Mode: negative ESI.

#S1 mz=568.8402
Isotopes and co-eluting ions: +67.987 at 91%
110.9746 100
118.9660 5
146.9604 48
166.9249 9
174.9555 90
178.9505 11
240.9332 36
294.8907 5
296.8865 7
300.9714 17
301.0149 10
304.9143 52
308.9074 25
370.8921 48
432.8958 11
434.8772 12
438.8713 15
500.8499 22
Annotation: Likely inorganic or metal-containing ion. Retention 11.8 min. Energy setting: 40.

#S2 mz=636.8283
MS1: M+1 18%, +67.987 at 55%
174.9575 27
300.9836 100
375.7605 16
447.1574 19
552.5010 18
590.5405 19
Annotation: Likely inorganic or metal-containing ion. Retention 11.8 min. Energy setting: 40.

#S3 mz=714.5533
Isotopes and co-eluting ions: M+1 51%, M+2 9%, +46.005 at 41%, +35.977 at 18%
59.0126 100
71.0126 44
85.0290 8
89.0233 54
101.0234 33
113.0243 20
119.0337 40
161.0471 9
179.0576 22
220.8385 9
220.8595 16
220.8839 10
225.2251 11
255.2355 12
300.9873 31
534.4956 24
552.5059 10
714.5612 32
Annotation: Ion formula probably C40H76NO9-. This scan alone may not settle the call. Retention 11.8 min. Energy setting: 40.

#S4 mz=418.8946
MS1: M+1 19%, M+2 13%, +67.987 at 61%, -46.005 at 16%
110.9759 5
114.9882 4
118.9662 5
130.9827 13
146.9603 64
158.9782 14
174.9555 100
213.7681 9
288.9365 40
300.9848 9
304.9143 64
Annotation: Likely inorganic or metal-containing ion. Retention 11.8 min. Energy setting: 40.

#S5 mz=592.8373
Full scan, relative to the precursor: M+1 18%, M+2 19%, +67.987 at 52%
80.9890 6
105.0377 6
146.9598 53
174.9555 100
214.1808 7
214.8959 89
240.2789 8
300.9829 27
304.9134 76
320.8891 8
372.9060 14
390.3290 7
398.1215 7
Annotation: Likely inorganic or metal-containing ion. Retention 11.8 min. Energy setting: 40.

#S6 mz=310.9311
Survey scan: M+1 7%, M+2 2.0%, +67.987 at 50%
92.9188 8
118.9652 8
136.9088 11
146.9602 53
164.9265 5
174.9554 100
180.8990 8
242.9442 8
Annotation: Likely inorganic or metal-containing ion. Retention 11.8 min. Energy setting: 40.

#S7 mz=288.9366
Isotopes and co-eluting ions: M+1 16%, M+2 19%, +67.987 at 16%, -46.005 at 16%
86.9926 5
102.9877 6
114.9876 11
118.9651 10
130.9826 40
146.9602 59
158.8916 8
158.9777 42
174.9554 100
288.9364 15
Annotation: Likely inorganic or metal-containing ion. Retention 11.9 min. Energy setting: 40.

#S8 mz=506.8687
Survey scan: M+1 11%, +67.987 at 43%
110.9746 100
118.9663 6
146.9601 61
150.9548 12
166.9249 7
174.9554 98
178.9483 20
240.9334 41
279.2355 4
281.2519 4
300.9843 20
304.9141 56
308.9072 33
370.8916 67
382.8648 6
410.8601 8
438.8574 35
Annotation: Likely inorganic or metal-containing ion. Retention 11.9 min. Energy setting: 40.

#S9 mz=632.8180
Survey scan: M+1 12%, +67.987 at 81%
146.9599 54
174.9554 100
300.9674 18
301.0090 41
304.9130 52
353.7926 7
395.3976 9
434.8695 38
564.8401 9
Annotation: Likely inorganic or metal-containing ion. Retention 11.9 min. Energy setting: 40.

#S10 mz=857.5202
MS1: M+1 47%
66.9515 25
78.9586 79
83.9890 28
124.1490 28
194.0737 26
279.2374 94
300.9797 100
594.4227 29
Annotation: Ion formula probably C45H78O13P-. Some main peaks are unassigned, so the spectrum may be mixed. Retention 11.9 min. Energy setting: 40.

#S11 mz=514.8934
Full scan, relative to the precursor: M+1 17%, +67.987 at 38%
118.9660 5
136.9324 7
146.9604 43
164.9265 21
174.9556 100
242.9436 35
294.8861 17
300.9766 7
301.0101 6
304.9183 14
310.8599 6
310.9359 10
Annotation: Likely inorganic or metal-containing ion. Retention 11.9 min. Energy setting: 40.

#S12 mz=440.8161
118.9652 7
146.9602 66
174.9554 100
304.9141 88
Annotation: Likely inorganic or metal-containing ion. The spectrum may be mixed. Retention 11.9 min. Energy setting: 40.

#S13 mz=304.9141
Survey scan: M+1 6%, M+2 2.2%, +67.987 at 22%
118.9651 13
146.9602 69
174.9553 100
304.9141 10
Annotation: Likely inorganic or metal-containing ion. Retention 11.9 min. Energy setting: 40.

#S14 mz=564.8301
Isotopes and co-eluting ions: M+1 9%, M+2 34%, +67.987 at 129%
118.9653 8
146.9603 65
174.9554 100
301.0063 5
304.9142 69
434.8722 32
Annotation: Likely inorganic or metal-containing ion. Retention 11.9 min. Energy setting: 40.

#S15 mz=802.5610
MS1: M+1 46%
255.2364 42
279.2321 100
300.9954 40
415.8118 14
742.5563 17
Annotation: Tentatively the lipid PC 34:2 (C42H80NO8P, [M+HCOO]-). Retention 11.9 min. Energy setting: 40.

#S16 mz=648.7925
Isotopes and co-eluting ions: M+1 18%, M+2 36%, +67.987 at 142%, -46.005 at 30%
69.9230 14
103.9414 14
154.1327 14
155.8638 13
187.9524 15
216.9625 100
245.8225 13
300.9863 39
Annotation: Likely inorganic or metal-containing ion. Retention 11.9 min. Energy setting: 40.

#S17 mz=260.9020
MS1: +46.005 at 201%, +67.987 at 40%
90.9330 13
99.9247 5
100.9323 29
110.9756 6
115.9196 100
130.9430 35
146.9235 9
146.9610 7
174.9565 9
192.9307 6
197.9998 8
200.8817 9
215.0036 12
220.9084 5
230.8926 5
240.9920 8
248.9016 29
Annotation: Likely inorganic or metal-containing ion. Retention 11.9 min. Energy setting: 40.

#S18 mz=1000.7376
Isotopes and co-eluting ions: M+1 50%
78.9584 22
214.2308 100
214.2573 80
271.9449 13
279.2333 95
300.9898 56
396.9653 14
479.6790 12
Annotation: Ion formula probably C59H103NO9P-. This scan alone may not settle the call. Retention 11.9 min. Energy setting: 40.

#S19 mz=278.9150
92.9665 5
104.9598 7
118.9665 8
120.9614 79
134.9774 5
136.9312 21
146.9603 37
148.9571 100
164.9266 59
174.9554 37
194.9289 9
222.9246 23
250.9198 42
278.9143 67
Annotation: Likely inorganic or metal-containing ion. The spectrum may be mixed. Retention 11.9 min. Energy setting: 40.

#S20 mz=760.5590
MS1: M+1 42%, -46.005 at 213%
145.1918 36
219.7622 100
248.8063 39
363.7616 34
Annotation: Ion formula probably C41H78NO11-. Another ion of the same compound would help confirm this. Some main peaks are unassigned, so the spectrum may be mixed. Retention 11.9 min. Energy setting: 40.

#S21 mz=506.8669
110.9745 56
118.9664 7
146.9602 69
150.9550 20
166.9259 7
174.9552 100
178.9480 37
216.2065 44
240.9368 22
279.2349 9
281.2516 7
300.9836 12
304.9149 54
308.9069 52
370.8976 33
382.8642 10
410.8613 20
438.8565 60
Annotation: Likely inorganic or metal-containing ion. The spectrum may be mixed. Retention 11.9 min. Energy setting: 40.

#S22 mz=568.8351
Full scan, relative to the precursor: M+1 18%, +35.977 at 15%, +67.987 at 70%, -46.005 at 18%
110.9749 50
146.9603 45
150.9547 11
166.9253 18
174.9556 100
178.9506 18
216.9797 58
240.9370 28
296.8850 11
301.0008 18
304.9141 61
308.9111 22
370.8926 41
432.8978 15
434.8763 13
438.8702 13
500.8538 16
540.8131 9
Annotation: Likely inorganic or metal-containing ion. Retention 11.9 min. Energy setting: 40.

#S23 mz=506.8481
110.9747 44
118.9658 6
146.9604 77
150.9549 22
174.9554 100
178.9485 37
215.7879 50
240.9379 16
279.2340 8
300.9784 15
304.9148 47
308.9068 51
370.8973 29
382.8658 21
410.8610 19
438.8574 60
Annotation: Likely inorganic or metal-containing ion. The spectrum may be mixed. Retention 11.9 min. Energy setting: 40.

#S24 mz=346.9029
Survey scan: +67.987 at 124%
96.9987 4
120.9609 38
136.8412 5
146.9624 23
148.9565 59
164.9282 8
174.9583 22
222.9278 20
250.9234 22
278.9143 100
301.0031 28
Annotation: Likely inorganic or metal-containing ion. Retention 11.9 min. Energy setting: 40.

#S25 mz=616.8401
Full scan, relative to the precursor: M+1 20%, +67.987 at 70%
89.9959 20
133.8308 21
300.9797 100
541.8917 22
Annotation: Likely inorganic or metal-containing ion. Retention 11.9 min. Energy setting: 40.

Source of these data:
Source: Triticum aestivum
Acquired on: Thermo Q Exactive HF-X Orbitrap
Strain: Zhengmai 7698
Method: negative polarity, C18
Extract: 80% methanol
Material: grain
Sample metadata: sample source: wheat grains; cultivar: ZM7698
Study: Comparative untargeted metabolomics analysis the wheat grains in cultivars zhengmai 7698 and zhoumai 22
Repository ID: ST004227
